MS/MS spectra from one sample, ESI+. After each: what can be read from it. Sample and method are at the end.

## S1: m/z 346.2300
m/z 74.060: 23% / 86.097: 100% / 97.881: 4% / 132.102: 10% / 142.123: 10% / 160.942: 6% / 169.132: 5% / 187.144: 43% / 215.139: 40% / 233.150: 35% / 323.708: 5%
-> Small ions: 142.123 C8H16NO+, 86.097 C5H12N+, 74.060 C3H8NO+. No formula scored well. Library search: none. Observed at 2.8 min.

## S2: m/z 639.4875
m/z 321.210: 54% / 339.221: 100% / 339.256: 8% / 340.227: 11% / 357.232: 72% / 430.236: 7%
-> Ranked ion formulas (unconfirmed): C43H63N2O2+ (92% of fragment height). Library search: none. Observed at 7.0 min.

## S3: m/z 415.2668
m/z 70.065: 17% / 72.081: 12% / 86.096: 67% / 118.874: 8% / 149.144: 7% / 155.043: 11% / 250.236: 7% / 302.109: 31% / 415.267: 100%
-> Small ions: 86.096 C5H12N+, 72.081 C4H10N+, 70.065 C4H8N+. No formula scored well. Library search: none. Observed at 2.9 min.

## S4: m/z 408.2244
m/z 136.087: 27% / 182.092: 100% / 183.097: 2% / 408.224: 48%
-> Small ions: 136.087 C7H10N3+. Ranked ion formulas (unconfirmed): C19H30N5O5+ (95% of fragment height). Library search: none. Observed at 3.6 min.

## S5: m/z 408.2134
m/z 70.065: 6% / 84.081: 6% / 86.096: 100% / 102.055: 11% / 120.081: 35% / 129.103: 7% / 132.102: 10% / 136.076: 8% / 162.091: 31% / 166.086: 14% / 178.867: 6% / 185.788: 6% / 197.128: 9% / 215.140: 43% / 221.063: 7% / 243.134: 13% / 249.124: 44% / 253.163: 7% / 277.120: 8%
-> Tentatively Glu-Ile-Phe, CCC(C)C(NC(=O)C(N)CCC(=O)O)C(=O)NC(Cc1ccccc1)C(=O)O or a related isomer (C20H29N3O6, [M+H]+). Likely class: Polypeptides. Confidence 0.52. Observed at 3.0 min.
Candidates for C20H29N3O6 [M+H]+, with the chance of each: Glu-Phe-Ile, CCC(C)C(NC(=O)C(Cc1ccccc1)NC(=O)C(N)CCC(=O)O)C(=O)O, p=0.10 | Glu-Ile-Phe, CCC(C)C(NC(=O)C(N)CCC(=O)O)C(=O)NC(Cc1ccccc1)C(=O)O, p=0.07 | none of these, p=0.83
Peak formulas, by exact mass: 249.124: C13H17N2O3+ (C7H13NO3 lost) | 243.134: C11H19N2O4+ (C9H11NO2 lost) | 215.140: C10H19N2O3+ (C10H11NO3 lost) | 197.128: C10H17N2O2+ | 166.086: C9H12NO2+ | 162.091: C10H12NO+ | 136.076: C8H10NO+ | 132.102: C6H14NO2+ | 129.103: C6H13N2O+ | 120.081: C8H10N+ | 102.055: C4H8NO2+ | 86.096: C5H12N+ | 84.081: C5H10N+ | 70.065: C4H8N+

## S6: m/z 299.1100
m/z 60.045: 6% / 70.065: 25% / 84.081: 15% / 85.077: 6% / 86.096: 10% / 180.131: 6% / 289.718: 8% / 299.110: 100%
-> Small ions: 86.096 C5H12N+, 85.077 C4H9N2+, 84.081 C5H10N+, 70.065 C4H8N+, 60.045 C2H6NO+. Ranked ion formulas (unconfirmed): C10H15N6O5+ (76% of fragment height). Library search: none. Observed at 0.6 min.

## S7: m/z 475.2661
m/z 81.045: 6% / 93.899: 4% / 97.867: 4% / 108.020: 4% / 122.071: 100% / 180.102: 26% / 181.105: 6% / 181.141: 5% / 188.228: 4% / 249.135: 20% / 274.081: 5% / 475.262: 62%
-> Small ions: 122.071 C6H8N3+, 81.045 C4H5N2+. No formula scored well. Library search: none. Observed at 3.8 min.

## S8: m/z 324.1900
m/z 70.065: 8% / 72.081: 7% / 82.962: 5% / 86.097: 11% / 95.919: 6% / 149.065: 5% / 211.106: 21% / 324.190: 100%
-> C14H27N3NaO4+; most likely C14H27N3O4 as [M+Na]+. No structure assigned. A better scan would help confirm this. Confidence 0.88. Observed at 2.1 min.
Peak formulas, by exact mass: 324.190: precursor | 211.106: C8H16N2NaO3+ (C6H11NO lost) | 86.097: C5H12N+ | 72.081: C4H10N+ | 70.065: C4H8N+

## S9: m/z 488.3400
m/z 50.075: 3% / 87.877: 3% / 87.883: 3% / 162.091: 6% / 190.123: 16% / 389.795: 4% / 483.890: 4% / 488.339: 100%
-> Ranked ion formulas (unconfirmed): C26H50NO5S+ (41% of fragment height). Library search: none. Observed at 4.9 min.

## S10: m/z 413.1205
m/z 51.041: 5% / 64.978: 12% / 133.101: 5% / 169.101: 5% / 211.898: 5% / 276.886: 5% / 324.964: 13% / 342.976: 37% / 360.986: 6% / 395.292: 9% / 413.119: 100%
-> Small ions: 169.101 C13H13+, 133.101 C10H13+. No formula scored well. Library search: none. Observed at 3.9 min.

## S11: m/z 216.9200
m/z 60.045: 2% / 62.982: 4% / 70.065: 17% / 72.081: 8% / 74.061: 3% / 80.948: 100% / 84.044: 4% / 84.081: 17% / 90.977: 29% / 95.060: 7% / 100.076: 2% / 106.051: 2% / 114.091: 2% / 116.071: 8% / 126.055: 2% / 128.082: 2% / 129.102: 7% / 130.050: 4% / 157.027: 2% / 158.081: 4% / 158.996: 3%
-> No formula scored well. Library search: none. Observed at 0.3 min.

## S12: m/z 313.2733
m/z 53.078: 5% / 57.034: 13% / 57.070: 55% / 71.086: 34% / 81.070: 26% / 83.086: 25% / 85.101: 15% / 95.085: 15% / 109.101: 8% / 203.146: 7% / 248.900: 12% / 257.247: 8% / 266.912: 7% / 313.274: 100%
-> Likely the lipid MG 16:0 (C19H38O4, [M+H-H2O]+). Confidence 0.81. Observed at 7.8 min.
Peak formulas, by exact mass: 313.274: precursor | 257.247: C16H33O2+ (C3H4O lost) | 109.101: C8H13+ | 95.085: C7H11+ | 85.101: C6H13+ | 83.086: C6H11+ | 81.070: C6H9+ | 71.086: C5H11+ | 57.070: C4H9+ | 57.034: C3H5O+

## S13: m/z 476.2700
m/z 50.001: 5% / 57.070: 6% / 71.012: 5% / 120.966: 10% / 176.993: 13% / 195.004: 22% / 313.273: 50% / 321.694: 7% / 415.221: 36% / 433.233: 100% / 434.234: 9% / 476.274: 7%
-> Small ions: 71.012 C3H3O2+, 57.070 C4H9+. No formula scored well. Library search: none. Observed at 6.2 min.

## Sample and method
Organism or sample type: Rattus norvegicus
Acquired on: Q Exactive
Extract: 50% MeOH
Method: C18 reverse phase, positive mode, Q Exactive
Setting: site NY
Material: cecum
Data set: CMI - SEED - Cecum Metabolomics
Keywords: rat, cecum, SEED, CMI
